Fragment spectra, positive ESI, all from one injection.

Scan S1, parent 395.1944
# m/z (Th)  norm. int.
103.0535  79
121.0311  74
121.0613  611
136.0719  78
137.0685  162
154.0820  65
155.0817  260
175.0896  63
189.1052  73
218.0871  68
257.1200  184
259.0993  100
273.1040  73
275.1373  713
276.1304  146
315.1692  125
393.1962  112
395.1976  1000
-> Tentative composition C23H27N2O4+. Observed at 3.0 min.
Assigned peaks: 103.0535 C8H7+ | 121.0613 C3H9N2O3+ | 137.0685 C7H9N2O+ | 155.0817 C7H11N2O2+ | 275.1373 C15H19N2O3+ | 395.1976 precursor
Chance of each structure for C23H26N2O4 [M+H]+: CCCCCn1c(=O)c(C(=O)NC(C)c2ccccc2O)c(O)c2ccccc21 (in silico) 0.11 | not listed 0.89

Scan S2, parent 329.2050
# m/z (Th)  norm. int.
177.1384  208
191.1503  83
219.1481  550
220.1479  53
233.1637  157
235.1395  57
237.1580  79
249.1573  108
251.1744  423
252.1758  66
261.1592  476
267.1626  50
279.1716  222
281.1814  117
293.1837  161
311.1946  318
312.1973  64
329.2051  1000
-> Precursor loses H2O to 311.1946, 2 H2O to 293.1837. Ranked ion formulas (unconfirmed): C16H29N2O5+ 0.87. If right, neutral C16H28N2O5, [M+H]+. If C16H29N2O5+: assigned ions: 311.1946 C16H27N2O4+, 293.1837 C16H25N2O3+, 281.1814 C15H25N2O3+, 261.1592 C15H21N2O2+, 251.1744 C14H23N2O2+, 249.1573 C14H21N2O2+, 237.1580 C13H21N2O2+, 233.1637 C14H21N2O+, 219.1481 C13H19N2O+, 177.1384 C11H17N2+. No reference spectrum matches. Observed at 2.8 min.

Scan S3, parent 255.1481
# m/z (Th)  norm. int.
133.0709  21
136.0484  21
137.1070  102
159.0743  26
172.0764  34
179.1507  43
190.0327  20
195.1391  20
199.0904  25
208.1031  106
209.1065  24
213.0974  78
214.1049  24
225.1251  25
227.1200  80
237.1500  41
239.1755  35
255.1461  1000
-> Tentative composition C16H19N2O+. This scan alone may not settle the call. Observed at 2.6 min.

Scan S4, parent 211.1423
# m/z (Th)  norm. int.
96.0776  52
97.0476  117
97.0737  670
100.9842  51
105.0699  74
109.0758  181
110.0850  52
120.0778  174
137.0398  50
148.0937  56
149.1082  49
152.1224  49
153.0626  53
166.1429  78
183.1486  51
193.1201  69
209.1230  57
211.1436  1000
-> Tentative composition C11H19N2O2+. This scan alone may not settle the call. Observed at 2.4 min.

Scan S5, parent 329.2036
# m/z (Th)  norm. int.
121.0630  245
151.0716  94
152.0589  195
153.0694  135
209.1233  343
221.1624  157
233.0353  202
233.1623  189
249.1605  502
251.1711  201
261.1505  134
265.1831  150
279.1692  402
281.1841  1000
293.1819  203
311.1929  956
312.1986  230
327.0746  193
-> Precursor loses H2O to 311.1929, 2 H2O to 293.1819. Ranked ion formulas (unconfirmed): C16H29N2O5+ 0.53. If right, neutral C16H28N2O5, [M+H]+. If C16H29N2O5+: assigned ions: 311.1929 C16H27N2O4+, 293.1819 C16H25N2O3+, 281.1841 C15H25N2O3+, 279.1692 C15H23N2O3+, 249.1605 C14H21N2O2+, 233.1623 C14H21N2O+, 221.1624 C13H21N2O+, 153.0694 C12H9+, 151.0716 C4H11N2O4+, 121.0630 C8H9O+. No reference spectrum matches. Observed at 2.8 min.

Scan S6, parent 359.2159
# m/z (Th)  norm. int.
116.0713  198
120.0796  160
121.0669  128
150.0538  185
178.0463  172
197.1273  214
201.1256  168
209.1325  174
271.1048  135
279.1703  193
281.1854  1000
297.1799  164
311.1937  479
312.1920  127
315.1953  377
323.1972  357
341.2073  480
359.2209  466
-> Ranked ion formulas (unconfirmed): C17H31N2O6+ 0.70. If right, neutral C17H30N2O6, [M+H]+. If C17H31N2O6+: fragments: 341.2073 C17H29N2O5+, 323.1972 C17H27N2O4+, 311.1937 C16H27N2O4+, 297.1799 C15H25N2O4+, 281.1854 C15H25N2O3+, 279.1703 C15H23N2O3+, 209.1325 C16H17+, 201.1256 C14H17O+, 197.1273 C10H17N2O2+, 150.0538 C8H8NO2+, 120.0796 C8H10N+, 116.0713 C5H10NO2+. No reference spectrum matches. Observed at 2.6 min.

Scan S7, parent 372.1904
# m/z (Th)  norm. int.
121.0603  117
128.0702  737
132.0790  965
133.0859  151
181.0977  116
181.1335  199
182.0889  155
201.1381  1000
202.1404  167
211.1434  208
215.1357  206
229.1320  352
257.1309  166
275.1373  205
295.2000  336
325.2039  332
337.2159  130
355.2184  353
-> Tentative composition C20H26N3O4+. Observed at 3.1 min.
Assigned peaks: 121.0603 C3H9N2O3+ | 128.0702 C6H10NO2+ | 132.0790 C9H10N+ | 181.0977 C9H13N2O2+ | 181.1335 C10H17N2O+ | 201.1381 C13H17N2+ | 211.1434 C11H19N2O2+ | 215.1357 C10H19N2O3+ | 229.1320 C14H17N2O+ | 275.1373 C15H19N2O3+

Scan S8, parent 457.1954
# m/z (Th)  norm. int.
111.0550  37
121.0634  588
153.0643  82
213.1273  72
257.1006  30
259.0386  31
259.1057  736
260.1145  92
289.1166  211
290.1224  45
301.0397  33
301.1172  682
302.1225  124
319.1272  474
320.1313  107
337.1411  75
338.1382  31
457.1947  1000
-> Small ions: 111.0550 C5H7N2O+. Ranked ion formulas (unconfirmed): C24H29N2O7+ 0.19. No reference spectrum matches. Observed at 2.8 min.

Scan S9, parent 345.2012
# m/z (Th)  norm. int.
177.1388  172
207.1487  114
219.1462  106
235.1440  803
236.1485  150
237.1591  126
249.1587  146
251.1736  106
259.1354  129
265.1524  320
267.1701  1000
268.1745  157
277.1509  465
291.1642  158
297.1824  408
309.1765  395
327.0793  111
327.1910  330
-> Precursor loses H2O to 327.1910. Ranked ion formulas (unconfirmed): C16H29N2O6+ 0.77. If right, neutral C16H28N2O6, [M+H]+. If C16H29N2O6+: peaks explained: 327.1910 C16H27N2O5+, 309.1765 C16H25N2O4+, 277.1509 C15H21N2O3+, 267.1701 C14H23N2O3+, 265.1524 C14H21N2O3+, 251.1736 C14H23N2O2+, 249.1587 C14H21N2O2+, 237.1591 C13H21N2O2+, 235.1440 C13H19N2O2+, 219.1462 C13H19N2O+, 207.1487 C12H19N2O+, 177.1388 C11H17N2+. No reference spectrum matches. Observed at 2.6 min.

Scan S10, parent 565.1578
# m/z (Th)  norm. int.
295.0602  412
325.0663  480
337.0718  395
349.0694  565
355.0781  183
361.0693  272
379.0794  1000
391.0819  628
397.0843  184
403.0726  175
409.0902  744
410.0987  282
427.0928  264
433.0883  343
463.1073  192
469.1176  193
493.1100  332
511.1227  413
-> Composition C26H29O14+; not identified further. Likely class: Flavonoids. This scan alone may not settle the call. Observed at 2.9 min.
Assigned peaks: 295.0602 C17H11O5+ | 325.0663 C18H13O6+ | 337.0718 C12H17O11+ | 355.0781 C19H15O7+ | 391.0819 C15H19O12+ | 433.0883 C24H17O8+ | 463.1073 C18H23O14+ | 493.1100 C26H21O10+ | 511.1227 C26H23O11+

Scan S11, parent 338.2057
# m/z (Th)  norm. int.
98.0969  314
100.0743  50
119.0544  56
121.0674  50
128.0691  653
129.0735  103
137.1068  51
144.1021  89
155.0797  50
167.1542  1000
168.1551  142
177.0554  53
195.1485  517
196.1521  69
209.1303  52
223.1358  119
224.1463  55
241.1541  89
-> Small ions: 167.1542 C10H19N2+, 144.1021 C7H14NO2+, 137.1068 C8H13N2+, 98.0969 C6H12N+. Ranked ion formulas (unconfirmed): C17H28N3O4+ 0.30. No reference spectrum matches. Observed at 2.9 min.

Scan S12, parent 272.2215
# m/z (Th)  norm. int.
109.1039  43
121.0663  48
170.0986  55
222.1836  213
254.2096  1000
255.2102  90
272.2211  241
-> Ion C15H30NO3+, likely [M+H]+ of C15H29NO3; structure open. Observed at 3.4 min.
Assigned peaks: 222.1836 C14H24NO+ | 254.2096 C15H28NO2+ | 272.2211 precursor

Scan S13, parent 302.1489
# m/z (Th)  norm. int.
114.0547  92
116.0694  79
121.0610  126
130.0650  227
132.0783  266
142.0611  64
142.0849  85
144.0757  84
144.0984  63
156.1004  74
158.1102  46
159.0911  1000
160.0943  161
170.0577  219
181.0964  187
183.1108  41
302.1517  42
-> [M+H]+ of C16H19N3O3; probably trp-pro, NC(Cc1c[nH]c2ccccc12)C(=O)N1CCCC1C(=O)O or a near isomer. Likely class: Carboxylic acids and derivatives. Observed at 2.7 min.
Assigned peaks: 114.0547 C5H8NO2+ | 116.0694 C5H10NO2+ | 121.0610 C3H9N2O3+ | 130.0650 C9H8N+ | 132.0783 C9H10N+ | 142.0611 C5H8N3O2+ | 142.0849 C7H12NO2+ | 144.0757 C5H10N3O2+ | 156.1004 C8H14NO2+ | 159.0911 C10H11N2+ | 170.0577 C11H8NO+ | 181.0964 C9H13N2O2+ | 183.1108 C9H15N2O2+
Chance of each structure for C16H19N3O3 [M+H]+: trp-pro, NC(Cc1c[nH]c2ccccc12)C(=O)N1CCCC1C(=O)O 0.80 | not listed 0.20

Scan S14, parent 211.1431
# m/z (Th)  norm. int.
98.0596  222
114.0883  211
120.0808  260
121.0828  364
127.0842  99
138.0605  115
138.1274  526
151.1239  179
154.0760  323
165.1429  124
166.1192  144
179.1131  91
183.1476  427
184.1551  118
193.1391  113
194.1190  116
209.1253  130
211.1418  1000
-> [M+H]+ of C11H18N2O2; a weak lead is Cyclo(proline-leucine), CC(C)CC1NC(=O)C2CCCN2C1=O or something close to it. Observed at 2.9 min.

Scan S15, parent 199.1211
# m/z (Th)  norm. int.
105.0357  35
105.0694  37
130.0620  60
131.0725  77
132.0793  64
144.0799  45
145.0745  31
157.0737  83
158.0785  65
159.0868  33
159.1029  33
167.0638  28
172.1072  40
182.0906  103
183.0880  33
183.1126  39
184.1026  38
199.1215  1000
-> Composition C13H15N2+; not identified further. This scan alone may not settle the call. Observed at 2.7 min.

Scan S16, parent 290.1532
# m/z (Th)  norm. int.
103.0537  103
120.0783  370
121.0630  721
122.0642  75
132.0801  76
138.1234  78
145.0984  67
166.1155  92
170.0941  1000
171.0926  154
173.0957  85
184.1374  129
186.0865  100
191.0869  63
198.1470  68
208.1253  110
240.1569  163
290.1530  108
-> Small ions: 132.0801 C9H10N+, 103.0537 C8H7+. No formula scored well. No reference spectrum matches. Observed at 3.4 min.

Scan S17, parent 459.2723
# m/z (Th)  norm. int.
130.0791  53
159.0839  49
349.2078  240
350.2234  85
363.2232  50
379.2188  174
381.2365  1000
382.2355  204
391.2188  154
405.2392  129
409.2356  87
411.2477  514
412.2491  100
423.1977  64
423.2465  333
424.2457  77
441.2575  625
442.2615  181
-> Precursor loses H2O to 441.2575, 3 H2O to 405.2392. No formula scored well. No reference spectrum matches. Observed at 3.5 min.

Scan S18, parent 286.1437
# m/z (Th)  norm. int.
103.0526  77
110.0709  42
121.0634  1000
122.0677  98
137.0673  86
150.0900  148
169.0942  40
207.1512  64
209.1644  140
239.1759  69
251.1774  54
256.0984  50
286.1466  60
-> Tentative composition C17H20NO3+. Observed at 2.8 min.
Assigned peaks: 103.0526 C8H7+ | 121.0634 C8H9O+ | 150.0900 C9H12NO+

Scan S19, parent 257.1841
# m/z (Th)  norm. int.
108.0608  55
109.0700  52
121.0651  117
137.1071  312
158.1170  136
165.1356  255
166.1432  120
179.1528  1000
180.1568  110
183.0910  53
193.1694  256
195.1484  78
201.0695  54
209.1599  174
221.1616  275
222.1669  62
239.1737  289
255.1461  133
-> Precursor loses H2O to 239.1737, 2 H2O to 221.1616, CH2O2 + H2O to 193.1694. Ranked ion formulas (unconfirmed): C13H25N2O3+ 0.94. If right, neutral C13H24N2O3, [M+H]+. If C13H25N2O3+: fragments: 239.1737 C13H23N2O2+, 221.1616 C13H21N2O+, 195.1484 C11H19N2O+, 193.1694 C12H21N2+, 179.1528 C11H19N2+, 158.1170 C8H16NO2+, 137.1071 C8H13N2+, 121.0651 C8H9O+. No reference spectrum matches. Observed at 2.5 min.

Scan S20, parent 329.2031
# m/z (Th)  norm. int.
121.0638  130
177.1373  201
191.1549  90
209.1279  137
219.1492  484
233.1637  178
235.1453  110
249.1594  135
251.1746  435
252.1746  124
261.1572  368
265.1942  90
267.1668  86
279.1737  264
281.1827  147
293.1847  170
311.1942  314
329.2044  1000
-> Precursor loses H2O to 311.1942. Ranked ion formulas (unconfirmed): C16H29N2O5+ 0.40. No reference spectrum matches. Observed at 2.8 min.

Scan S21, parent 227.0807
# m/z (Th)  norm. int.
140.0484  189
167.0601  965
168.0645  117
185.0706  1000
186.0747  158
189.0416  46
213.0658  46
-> Likely methyl 9H-pyrido[3,4-b]indole-3-carboxylate, COC(=O)c1cc2c(cn1)[nH]c1ccccc12 (C13H10N2O2, [M+H]+). Observed at 3.5 min.
Assigned peaks: 140.0484 C10H6N+ | 167.0601 C11H7N2+ | 185.0706 C11H9N2O+ | 213.0658 C12H9N2O2+
Chance of each structure for C13H10N2O2 [M+H]+: methyl 9H-pyrido[3,4-b]indole-3-carboxylate, COC(=O)c1cc2c(cn1)[nH]c1ccccc12 0.73 | COC(=O)c1nccc2c1[nH]c1ccccc12 0.08 | not listed 0.19

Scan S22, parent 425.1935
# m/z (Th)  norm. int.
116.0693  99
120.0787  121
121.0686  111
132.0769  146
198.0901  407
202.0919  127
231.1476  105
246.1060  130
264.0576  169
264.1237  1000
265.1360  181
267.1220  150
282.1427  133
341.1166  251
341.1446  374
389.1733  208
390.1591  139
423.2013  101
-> Ion C20H29N2O8+, likely [M+H]+ of C20H28N2O8; structure open. Likely class: Carboxylic acids and derivatives. This scan alone may not settle the call. Observed at 2.5 min.
Assigned peaks: 116.0693 C5H10NO2+ | 120.0787 C8H10N+ | 198.0901 C13H12NO+ | 231.1476 C14H19N2O+ | 265.1360 C10H21N2O6+ | 267.1220 C14H19O5+
Chance of each structure for C20H28N2O8 [M+H]+: O=C(CNC(Cc1ccccc1)C(=O)N1CCCC1C(=O)O)C(O)C(O)C(O)CO (in silico) 0.16 | O=C(O)C1CCCN1C(=O)C(Cc1ccccc1)NCC1(O)OC(CO)C(O)C1O (in silico) 0.03 | not listed 0.81

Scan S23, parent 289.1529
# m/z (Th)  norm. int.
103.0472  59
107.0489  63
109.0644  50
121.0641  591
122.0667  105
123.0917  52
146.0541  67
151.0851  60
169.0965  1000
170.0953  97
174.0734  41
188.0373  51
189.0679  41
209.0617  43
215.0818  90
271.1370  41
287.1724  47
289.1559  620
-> Ranked ion formulas (unconfirmed): C16H21N2O3+ 0.66. If right, neutral C16H20N2O3, [M+H]+. If C16H21N2O3+: fragments: 215.0818 C12H11N2O2+, 189.0679 C15H9+, 170.0953 C12H12N+, 169.0965 C8H13N2O2+, 151.0851 C8H11N2O+, 123.0917 C7H11N2+, 121.0641 C8H9O+, 109.0644 C7H9O+, 107.0489 C7H7O+. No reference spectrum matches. Observed at 2.5 min.

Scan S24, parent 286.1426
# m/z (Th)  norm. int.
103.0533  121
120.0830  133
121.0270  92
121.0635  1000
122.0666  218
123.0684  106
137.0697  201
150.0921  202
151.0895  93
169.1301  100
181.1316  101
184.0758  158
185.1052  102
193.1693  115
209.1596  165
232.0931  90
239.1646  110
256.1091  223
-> Ion C17H20NO3+, likely [M+H]+ of C17H19NO3; structure open. Observed at 2.9 min.
Assigned peaks: 103.0533 C8H7+ | 121.0270 C7H5O2+ | 121.0635 C8H9O+ | 184.0758 C12H10NO+ | 232.0931 C13H14NO3+

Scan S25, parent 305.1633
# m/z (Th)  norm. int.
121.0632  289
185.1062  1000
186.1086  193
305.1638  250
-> Ranked ion formulas (unconfirmed): C20H21N2O+ 0.70. If right, neutral C20H20N2O, [M+H]+. If C20H21N2O+: assigned ions: 185.1062 C12H13N2+, 121.0632 C8H9O+. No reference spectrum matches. Observed at 3.5 min.

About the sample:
Source given for the study: animalia
Instrument: maXis
Preparation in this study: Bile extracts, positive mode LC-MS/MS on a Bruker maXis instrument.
Material: bile
Method: positive mode LC-MS/MS, maXis
Project: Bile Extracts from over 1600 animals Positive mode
Keywords: Bile Acids, Animals, Bile Salts
Accession: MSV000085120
